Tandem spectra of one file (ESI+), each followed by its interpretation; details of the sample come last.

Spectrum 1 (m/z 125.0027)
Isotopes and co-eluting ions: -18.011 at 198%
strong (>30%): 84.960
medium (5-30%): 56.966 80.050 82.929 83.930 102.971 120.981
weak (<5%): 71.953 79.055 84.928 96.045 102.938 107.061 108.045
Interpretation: Likely inorganic or metal-containing ion. tR 2.3 min. Energy setting: 55.

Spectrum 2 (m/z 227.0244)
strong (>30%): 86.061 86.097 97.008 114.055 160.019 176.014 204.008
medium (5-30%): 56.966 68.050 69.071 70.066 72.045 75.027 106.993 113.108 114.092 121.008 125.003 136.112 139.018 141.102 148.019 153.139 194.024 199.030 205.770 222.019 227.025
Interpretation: By mass alone: 72.045 C3H6NO+. The spectrum may be mixed. tR 2.3 min. Energy setting: 55.

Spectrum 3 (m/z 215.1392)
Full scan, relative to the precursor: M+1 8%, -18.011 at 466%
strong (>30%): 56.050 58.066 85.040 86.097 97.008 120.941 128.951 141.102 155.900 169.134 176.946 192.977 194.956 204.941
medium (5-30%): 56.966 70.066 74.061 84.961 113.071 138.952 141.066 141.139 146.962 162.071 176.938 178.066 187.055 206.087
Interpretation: Best ion formula, uncertain: C10H19N2O3+. Some main peaks are unassigned, so the spectrum may be mixed. tR 2.3 min. Energy setting: 55.

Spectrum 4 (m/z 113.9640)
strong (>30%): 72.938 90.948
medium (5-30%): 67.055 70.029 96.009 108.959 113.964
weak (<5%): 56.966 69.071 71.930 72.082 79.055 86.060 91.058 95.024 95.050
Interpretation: Reads as iron adduct ion (FeC2H4NO+). tR 2.3 min. Energy setting: 55.

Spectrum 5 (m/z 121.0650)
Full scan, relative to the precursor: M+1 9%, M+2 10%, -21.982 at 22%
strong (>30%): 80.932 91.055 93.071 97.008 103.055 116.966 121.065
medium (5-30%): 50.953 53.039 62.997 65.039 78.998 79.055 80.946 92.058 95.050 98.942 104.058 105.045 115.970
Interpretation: Ion formula C8H9O+; adduct and structure open. tR 2.3 min. Energy setting: 55.

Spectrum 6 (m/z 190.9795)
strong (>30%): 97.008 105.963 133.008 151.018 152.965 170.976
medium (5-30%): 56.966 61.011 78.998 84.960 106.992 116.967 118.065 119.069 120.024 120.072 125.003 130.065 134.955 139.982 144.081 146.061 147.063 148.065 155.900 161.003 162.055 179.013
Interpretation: Likely inorganic or metal-containing ion. A better scan would help confirm this. tR 2.3 min. Energy setting: 55.

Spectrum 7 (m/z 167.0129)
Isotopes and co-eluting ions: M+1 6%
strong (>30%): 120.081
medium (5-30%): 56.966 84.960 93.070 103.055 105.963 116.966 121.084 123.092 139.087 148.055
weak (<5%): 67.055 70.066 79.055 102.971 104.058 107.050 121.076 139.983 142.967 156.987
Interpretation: Unassigned. tR 2.2 min. Energy setting: 55.

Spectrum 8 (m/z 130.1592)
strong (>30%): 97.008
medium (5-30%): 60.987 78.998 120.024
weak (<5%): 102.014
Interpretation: Best ion formula, uncertain: C8H20N+. Some main peaks are unassigned, so the spectrum may be mixed. The spectrum may be mixed. tR 2.3 min. Energy setting: 55.

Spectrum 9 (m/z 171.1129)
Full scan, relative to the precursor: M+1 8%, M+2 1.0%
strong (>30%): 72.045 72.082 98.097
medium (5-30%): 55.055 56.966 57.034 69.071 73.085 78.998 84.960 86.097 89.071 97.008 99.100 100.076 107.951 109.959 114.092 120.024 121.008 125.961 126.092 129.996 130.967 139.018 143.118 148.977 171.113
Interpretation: Likely formula C8H14N2O2 ([M+H]+, ion C8H15N2O2+). tR 2.3 min. Energy setting: 55.
Peaks:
  171.113 = C8H15N2O2+ (precursor)
  143.118 = C7H15N2O+
  126.092 = C7H12NO+
  114.092 = C6H12NO+
  100.076 = C5H10NO+
  98.097 = C6H12N+
  89.071 = C3H9N2O+
  86.097 = C5H12N+
  72.082 = C4H10N+
  72.045 = C3H6NO+
  69.071 = C5H9+
  57.034 = C3H5O+
  55.055 = C4H7+
Possible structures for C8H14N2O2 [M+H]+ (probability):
  2-methyl-5-propan-2-yl-2,5-dihydropyrazine-3,6-diol, CC1N=C(O)C(C(C)C)N=C1O 28%
  none of these 72%

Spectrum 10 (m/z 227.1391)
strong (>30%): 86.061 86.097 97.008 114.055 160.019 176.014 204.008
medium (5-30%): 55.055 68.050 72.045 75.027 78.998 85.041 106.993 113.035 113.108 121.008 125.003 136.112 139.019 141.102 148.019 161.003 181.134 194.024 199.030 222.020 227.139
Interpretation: Likely formula C11H18N2O3 ([M+H]+, ion C11H19N2O3+). Some main peaks are unassigned, so the spectrum may be mixed. The spectrum may be mixed. tR 2.3 min. Energy setting: 55.

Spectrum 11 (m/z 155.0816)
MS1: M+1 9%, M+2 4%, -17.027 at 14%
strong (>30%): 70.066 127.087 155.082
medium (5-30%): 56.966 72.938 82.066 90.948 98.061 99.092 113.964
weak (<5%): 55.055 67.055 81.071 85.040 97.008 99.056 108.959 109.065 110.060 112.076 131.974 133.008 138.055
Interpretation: [M+H]+ of C7H10N2O2; probably Cyclo-prolylglycine, O=C1NCC(=O)N2CCCC12 or a near isomer. tR 2.3 min. Energy setting: 55.
Peaks:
  155.082 = C7H11N2O2+ (precursor)
  127.087 = C6H11N2O+
  110.060 = C6H8NO+
  99.092 = C5H11N2+
  99.056 = C4H7N2O+
  98.061 = C5H8NO+
  85.040 = C3H5N2O+
  82.066 = C5H8N+
  70.066 = C4H8N+
Possible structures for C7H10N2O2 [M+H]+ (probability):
  Cyclo-prolylglycine, O=C1NCC(=O)N2CCCC12 76%
  none of these 24%

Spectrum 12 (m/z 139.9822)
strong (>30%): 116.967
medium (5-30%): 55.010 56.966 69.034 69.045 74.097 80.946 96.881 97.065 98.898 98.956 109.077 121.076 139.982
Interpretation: Likely inorganic or metal-containing ion. A better scan would help confirm this. tR 2.3 min. Energy setting: 55.

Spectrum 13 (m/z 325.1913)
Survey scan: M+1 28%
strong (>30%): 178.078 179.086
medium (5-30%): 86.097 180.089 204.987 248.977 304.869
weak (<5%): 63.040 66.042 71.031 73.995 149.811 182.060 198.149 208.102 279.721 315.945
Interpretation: Best ion formula, uncertain: C20H25N2O2+. The call may need more than this one scan. tR 2.3 min. Energy setting: 55.
Peaks:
  179.086 = C14H11+
  178.078 = C14H10+•
  86.097 = C5H12N+

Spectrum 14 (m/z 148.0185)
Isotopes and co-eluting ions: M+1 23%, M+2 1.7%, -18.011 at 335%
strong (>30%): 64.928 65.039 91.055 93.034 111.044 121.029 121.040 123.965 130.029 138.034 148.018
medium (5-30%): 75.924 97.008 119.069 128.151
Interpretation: Unassigned. tR 2.3 min. Energy setting: 55.

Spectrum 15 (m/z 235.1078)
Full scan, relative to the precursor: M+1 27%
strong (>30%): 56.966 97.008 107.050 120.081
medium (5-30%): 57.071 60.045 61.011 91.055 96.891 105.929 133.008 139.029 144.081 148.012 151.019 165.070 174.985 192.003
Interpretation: Best ion formula, uncertain: C12H15N2O3+. tR 2.3 min. Energy setting: 55.

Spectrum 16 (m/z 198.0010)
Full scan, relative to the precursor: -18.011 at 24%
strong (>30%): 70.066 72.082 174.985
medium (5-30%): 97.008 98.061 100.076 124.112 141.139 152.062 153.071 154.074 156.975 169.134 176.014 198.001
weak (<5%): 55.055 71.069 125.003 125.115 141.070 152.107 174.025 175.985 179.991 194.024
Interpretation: No annotation. tR 2.3 min. Energy setting: 55.

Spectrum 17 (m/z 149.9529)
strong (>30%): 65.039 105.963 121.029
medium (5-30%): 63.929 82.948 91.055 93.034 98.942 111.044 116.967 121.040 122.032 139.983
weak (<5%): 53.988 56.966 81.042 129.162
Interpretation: Neutral losses: CO2 to 105.963. tR 2.3 min. Energy setting: 55.

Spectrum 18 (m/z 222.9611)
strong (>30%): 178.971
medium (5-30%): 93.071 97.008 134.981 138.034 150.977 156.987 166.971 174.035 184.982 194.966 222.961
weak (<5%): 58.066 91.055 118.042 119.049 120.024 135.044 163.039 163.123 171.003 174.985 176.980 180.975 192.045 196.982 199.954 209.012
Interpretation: Likely inorganic or metal-containing ion. The spectrum may be mixed. tR 2.3 min. Energy setting: 55.

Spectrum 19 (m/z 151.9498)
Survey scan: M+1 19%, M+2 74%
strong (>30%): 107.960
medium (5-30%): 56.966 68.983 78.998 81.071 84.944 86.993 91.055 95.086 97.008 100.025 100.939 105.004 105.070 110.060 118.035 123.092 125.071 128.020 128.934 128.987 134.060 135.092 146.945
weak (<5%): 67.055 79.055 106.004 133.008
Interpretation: Neutral losses: CO2 to 107.960. tR 2.2 min. Energy setting: 55.

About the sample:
Organism: Bacteroides thetaiotaomicron
Mass spectrometer: Thermo Q-Exactive HF
Material: microbial cells
Strain: ATCC 29148
Treatment: 13C-labelled inulin tracer
Time: 24 h
Method: Fmoc-derivatization-LC-HRMS
Project: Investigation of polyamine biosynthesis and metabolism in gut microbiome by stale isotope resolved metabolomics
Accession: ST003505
